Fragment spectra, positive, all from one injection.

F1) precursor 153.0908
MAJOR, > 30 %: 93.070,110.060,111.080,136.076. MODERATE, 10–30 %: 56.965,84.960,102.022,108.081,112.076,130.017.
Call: Ion formula C9H13O2+; adduct and structure open. Observed at 2.1 min.

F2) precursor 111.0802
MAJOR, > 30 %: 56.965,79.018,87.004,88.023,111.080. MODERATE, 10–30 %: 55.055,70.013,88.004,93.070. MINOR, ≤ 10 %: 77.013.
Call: C7H11O+; most likely C7H10O as [M+H]+. No structure assigned. Some main peaks are unassigned, so the spectrum may be mixed. Observed at 2.2 min.

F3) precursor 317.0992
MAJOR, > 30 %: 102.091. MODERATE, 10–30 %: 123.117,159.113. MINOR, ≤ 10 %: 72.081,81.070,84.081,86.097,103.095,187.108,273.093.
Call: Fragments with one fitting formula: 159.113 C7H15N2O2+, 123.117 C9H15+, 102.091 C5H12NO+, 86.097 C5H12N+, 84.081 C5H10N+, 81.070 C6H9+, 72.081 C4H10N+. No formula scored well. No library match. Observed at 2.2 min.

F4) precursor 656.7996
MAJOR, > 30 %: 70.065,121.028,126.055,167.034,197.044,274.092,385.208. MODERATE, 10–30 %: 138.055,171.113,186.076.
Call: Fragments with one fitting formula: 138.055 C7H8NO2+, 126.055 C6H8NO2+, 70.065 C4H8N+. No formula scored well. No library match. Observed at 2.4 min.

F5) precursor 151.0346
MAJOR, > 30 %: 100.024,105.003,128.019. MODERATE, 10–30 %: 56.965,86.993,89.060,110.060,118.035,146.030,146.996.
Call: Probably not a sample metabolite as such: magnesium adduct ion, MgC5H7N2O2+. A better scan would help confirm this. Confidence 0.74. Observed at 2.4 min.

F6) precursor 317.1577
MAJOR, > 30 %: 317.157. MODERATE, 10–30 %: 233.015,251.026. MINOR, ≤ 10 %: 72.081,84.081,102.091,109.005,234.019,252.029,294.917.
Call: Fragments with one fitting formula: 102.091 C5H12NO+, 84.081 C5H10N+, 72.081 C4H10N+. No formula scored well. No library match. Observed at 2.5 min.

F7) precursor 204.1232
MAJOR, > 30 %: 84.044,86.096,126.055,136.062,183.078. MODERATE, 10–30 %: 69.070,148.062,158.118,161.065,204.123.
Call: Best ion formula, uncertain: C9H18NO4+. Observed at 2.5 min.

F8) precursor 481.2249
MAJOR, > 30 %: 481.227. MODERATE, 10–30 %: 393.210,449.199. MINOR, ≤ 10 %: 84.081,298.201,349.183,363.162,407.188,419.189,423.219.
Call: Mass differences fit CH4O to 449.199, C5H8O4 to 349.183. Fragments with one fitting formula: 84.081 C5H10N+. No formula scored well. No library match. Observed at 2.7 min.

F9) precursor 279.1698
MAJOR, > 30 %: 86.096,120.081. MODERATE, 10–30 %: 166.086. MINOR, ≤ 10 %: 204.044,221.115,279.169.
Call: Tentatively H-Leu-Phe-OH, CC(C)CC(N)C(=O)NC(Cc1ccccc1)C(=O)O or a related isomer (C15H22N2O3, [M+H]+). Likely class: Carboxylic acids and derivatives. Confidence 0.53. Observed at 2.8 min.
Possible structures for C15H22N2O3 [M+H]+ (probability): 53% H-Leu-Phe-OH, CC(C)CC(N)C(=O)NC(Cc1ccccc1)C(=O)O | 6% H-Ile-Phe, CCC(C)C(N)C(=O)NC(Cc1ccccc1)C(=O)O | 41% something else
Assigned peaks: m/z 86.096 C5H12N+ loss of C10H11NO3 | m/z 120.081 C8H10N+ loss of C7H13NO3 | m/z 166.086 C9H12NO2+ loss of C6H11NO | m/z 279.169 precursor

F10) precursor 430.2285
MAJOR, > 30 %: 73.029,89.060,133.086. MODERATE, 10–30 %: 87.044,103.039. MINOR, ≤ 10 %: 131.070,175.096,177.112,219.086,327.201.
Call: C17H36NO11+; most likely C17H32O11 as [M+NH4]+. No structure assigned. Likely class: Carboxylic acids and derivatives. Confidence 0.73. Observed at 2.8 min.
Possible structures for C17H32O11 [M+NH4]+ (probability): 9% O=COCCOCCOCCOCCOCCOCCOCCOCC(=O)O (in silico) | 4% COC(=O)COCCOCCOCCOCCOCCOCCOCC(=O)O | 87% something else
Assigned peaks: m/z 73.029 C3H5O2+ | m/z 87.044 C4H7O2+ | m/z 89.060 C4H9O2+ | m/z 103.039 C4H7O3+ | m/z 131.070 C6H11O3+ | m/z 177.112 C8H17O4+ | m/z 219.086 C9H15O6+ | m/z 327.201 C14H31O8+ loss of C3H5NO3

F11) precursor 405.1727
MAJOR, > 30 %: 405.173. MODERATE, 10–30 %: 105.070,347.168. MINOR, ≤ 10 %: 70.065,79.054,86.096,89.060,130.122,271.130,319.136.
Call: Fragments with one fitting formula: 105.070 C8H9+, 89.060 C4H9O2+, 86.096 C5H12N+, 79.054 C6H7+, 70.065 C4H8N+. No formula scored well. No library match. Observed at 2.8 min.

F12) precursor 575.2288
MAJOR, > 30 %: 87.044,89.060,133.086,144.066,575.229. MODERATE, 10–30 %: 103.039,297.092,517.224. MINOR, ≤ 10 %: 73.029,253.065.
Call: Ranked ion formulas (unconfirmed): C21H39N2O16+, score 0.73. Assuming C21H39N2O16+: fragments: 517.224 C19H37N2O14+, 144.066 C6H10NO3+, 103.039 C4H7O3+, 89.060 C4H9O2+, 87.044 C4H7O2+, 73.029 C3H5O2+. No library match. Observed at 2.9 min.

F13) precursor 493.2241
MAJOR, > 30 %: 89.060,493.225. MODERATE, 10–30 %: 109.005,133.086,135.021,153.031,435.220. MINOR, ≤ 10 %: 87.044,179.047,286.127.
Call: C20H38NaO12+; most likely C20H38O12 as [M+Na]+. No structure assigned. Another ion of the same compound would help confirm this. Confidence 0.72. Observed at 3.1 min.
Assigned peaks: m/z 87.044 C4H7O2+ | m/z 89.060 C4H9O2+ | m/z 435.220 C18H36NaO10+ loss of C2H2O2 | m/z 493.225 precursor

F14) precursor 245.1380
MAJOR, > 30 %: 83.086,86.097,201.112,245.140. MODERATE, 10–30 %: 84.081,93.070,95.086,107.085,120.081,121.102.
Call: Mass differences fit C6H10O5 to 83.086. Fragments with one fitting formula: 121.102 C9H13+, 120.081 C8H10N+, 107.085 C8H11+, 95.086 C7H11+, 93.070 C7H9+, 86.097 C5H12N+, 84.081 C5H10N+, 83.086 C6H11+. No formula scored well. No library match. Observed at 3.1 min.

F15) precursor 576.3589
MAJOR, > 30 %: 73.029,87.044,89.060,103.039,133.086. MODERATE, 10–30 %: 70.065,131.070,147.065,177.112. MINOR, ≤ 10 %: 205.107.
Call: Ion formula C25H54NO13+; adduct and structure open. A better scan would help confirm this. Confidence 0.91. Observed at 3.2 min.
Assigned peaks: m/z 73.029 C3H5O2+ | m/z 87.044 C4H7O2+ | m/z 89.060 C4H9O2+ | m/z 103.039 C4H7O3+ | m/z 131.070 C6H11O3+ | m/z 147.065 C6H11O4+ | m/z 177.112 C8H17O4+ | m/z 205.107 C9H17O5+

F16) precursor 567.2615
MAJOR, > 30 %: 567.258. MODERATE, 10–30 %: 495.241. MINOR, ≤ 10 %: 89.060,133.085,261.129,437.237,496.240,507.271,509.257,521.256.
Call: Mass differences fit CH2O2 to 521.256. Fragments with one fitting formula: 89.060 C4H9O2+. No formula scored well. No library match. Observed at 3.2 min.

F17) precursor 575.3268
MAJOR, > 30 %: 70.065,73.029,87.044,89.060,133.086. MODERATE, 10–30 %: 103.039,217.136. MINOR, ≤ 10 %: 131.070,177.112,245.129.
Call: Fragments with one fitting formula: 131.070 C6H11O3+, 103.039 C4H7O3+, 89.060 C4H9O2+, 87.044 C4H7O2+, 73.029 C3H5O2+, 70.065 C4H8N+. No formula scored well. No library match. Observed at 3.3 min.

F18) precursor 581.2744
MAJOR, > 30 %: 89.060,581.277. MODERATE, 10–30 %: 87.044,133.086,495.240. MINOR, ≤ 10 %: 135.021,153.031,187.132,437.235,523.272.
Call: Best ion formula, uncertain: C24H46NaO14+. Another ion of the same compound would help confirm this. Confidence 0.59. Observed at 3.3 min.
Assigned peaks: m/z 87.044 C4H7O2+ | m/z 89.060 C4H9O2+ | m/z 187.132 C10H19O3+ | m/z 437.235 C18H38NaO10+ loss of C6H8O4 | m/z 495.240 C20H40NaO12+ loss of C4H6O2 | m/z 581.277 precursor

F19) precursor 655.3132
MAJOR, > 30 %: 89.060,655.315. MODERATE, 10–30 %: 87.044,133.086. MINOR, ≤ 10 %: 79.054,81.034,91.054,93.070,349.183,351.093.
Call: Fragments with one fitting formula: 93.070 C7H9+, 91.054 C7H7+, 89.060 C4H9O2+, 87.044 C4H7O2+, 81.034 C5H5O+, 79.054 C6H7+. No formula scored well. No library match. Observed at 3.4 min.

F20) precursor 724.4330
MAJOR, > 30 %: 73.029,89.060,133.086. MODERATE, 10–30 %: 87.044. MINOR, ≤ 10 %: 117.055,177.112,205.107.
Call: C31H66NO17+; most likely C31H62O17 as [M+NH4]+. No structure assigned. Likely class: Carboxylic acids and derivatives. Confidence 0.82. Observed at 3.5 min.
Possible structures for C31H62O17 [M+NH4]+ (probability): 15% O=C(O)CCOCCOCCOCCOCCOCCOCCOCCOCCOCCOCCOCCOCCOCCOCCO | 10% O=COCCOCCOCCOCCOCCOCCOCCOCCOCCOCCOCCOCCOCCOCCOCCO (in silico) | 8% COC(=O)COCCOCCOCCOCCOCCOCCOCCOCCOCCOCCOCCOCCOCCOCCO | 67% something else
Assigned peaks: m/z 73.029 C3H5O2+ | m/z 87.044 C4H7O2+ | m/z 89.060 C4H9O2+ | m/z 177.112 C8H17O4+ | m/z 205.107 C9H17O5+

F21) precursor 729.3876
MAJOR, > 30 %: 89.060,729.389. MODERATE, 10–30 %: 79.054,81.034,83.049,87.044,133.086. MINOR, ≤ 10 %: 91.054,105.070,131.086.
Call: C31H62NaO17+; most likely C31H62O17 as [M+Na]+. No structure assigned. Another ion of the same compound would help confirm this. Confidence 0.77. Observed at 3.5 min.
Assigned peaks: m/z 79.054 C6H7+ | m/z 81.034 C5H5O+ | m/z 83.049 C5H7O+ | m/z 87.044 C4H7O2+ | m/z 89.060 C4H9O2+ | m/z 91.054 C7H7+ | m/z 105.070 C8H9+ | m/z 131.086 C10H11+ | m/z 729.389 precursor

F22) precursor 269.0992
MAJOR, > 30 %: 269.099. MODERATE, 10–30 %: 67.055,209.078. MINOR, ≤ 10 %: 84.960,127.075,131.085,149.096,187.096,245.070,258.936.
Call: Mass differences fit C2H4O2 to 209.078. Fragments with one fitting formula: 131.085 C10H11+, 127.075 C7H11O2+, 67.055 C5H7+. No formula scored well. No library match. Observed at 3.5 min.

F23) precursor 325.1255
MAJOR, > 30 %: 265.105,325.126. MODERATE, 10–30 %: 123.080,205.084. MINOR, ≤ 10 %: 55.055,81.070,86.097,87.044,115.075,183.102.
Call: Mass differences fit C2H4O2 to 265.105. Fragments with one fitting formula: 123.080 C8H11O+, 115.075 C6H11O2+, 87.044 C4H7O2+, 86.097 C5H12N+, 81.070 C6H9+, 55.055 C4H7+. No formula scored well. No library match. Observed at 3.6 min.

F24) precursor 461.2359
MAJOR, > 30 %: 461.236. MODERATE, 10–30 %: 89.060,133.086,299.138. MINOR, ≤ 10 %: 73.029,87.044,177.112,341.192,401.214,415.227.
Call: C20H38NaO10+; most likely C20H38O10 as [M+Na]+. No structure assigned. Another ion of the same compound would help confirm this. Confidence 0.86. Observed at 3.6 min.
Assigned peaks: m/z 73.029 C3H5O2+ | m/z 87.044 C4H7O2+ | m/z 89.060 C4H9O2+ | m/z 177.112 C8H17O4+ | m/z 341.192 C16H30NaO6+ loss of C4H8O4 | m/z 401.214 C18H34NaO8+ loss of C2H4O2 | m/z 461.236 precursor

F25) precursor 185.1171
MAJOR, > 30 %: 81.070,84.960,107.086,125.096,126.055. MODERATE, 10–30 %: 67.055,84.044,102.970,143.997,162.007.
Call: C10H17O3+; most likely C10H16O3 as [M+H]+. No structure assigned. Some main peaks are unassigned, so the spectrum may be mixed. Observed at 3.6 min.

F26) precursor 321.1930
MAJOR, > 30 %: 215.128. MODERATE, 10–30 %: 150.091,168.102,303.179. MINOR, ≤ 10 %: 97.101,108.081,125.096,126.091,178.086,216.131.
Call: Fragments with one fitting formula: 150.091 C9H12NO+, 126.091 C7H12NO+, 125.096 C8H13O+, 108.081 C7H10N+, 97.101 C7H13+. No formula scored well. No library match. Observed at 3.7 min.

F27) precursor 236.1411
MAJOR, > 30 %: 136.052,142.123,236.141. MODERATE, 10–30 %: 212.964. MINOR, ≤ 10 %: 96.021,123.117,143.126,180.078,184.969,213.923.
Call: Best ion formula, uncertain: C11H23ClNO2+. A better scan would help confirm this. Confidence 0.71. Observed at 3.9 min.
Possible structures for C11H22ClNO2 [M+H]+ (probability): 12% CC1(C)CC(O)CC(C)(C)N1OCCCl (in silico) | 88% something else
Assigned peaks: m/z 96.021 C2H7ClNO+ loss of C9H16O | m/z 123.117 C9H15+ loss of C2H8ClNO2 | m/z 136.052 C5H11ClNO+ loss of C6H12O | m/z 142.123 C8H16NO+ loss of C3H7ClO | m/z 180.078 C7H15ClNO2+ loss of C4H8 | m/z 236.141 precursor

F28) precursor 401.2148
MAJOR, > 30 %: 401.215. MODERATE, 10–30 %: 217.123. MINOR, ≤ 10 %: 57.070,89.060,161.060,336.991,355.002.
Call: Fragments with one fitting formula: 89.060 C4H9O2+, 57.070 C4H9+. Ranked ion formulas (unconfirmed): C24H33O3S+, score 0.40. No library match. Observed at 4.1 min.

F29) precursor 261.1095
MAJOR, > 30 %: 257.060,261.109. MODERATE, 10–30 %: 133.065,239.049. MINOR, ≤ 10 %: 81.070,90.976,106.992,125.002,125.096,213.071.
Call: Best ion formula, uncertain: C13H18NaO4+. This spectrum alone may not be enough to confirm it. Observed at 4.1 min.

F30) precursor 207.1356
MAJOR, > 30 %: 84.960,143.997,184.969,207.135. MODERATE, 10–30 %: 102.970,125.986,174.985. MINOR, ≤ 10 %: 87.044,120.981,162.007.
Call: Ion formula C11H20NaO2+; adduct and structure open. Another ion of the same compound would help confirm this. Some main peaks are unassigned, so the spectrum may be mixed. Observed at 4.1 min.

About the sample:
Organism or sample type: Homo sapiens
MS platform: Q Exactive
Study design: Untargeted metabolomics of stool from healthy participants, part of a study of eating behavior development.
Clinical group: healthy
Method: C18 RP-UHPLC, Q Exactive, positive mode
Material: stool
Extract: ethanol-water (9:1)
Data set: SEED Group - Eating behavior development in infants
Tags: Metabolomics
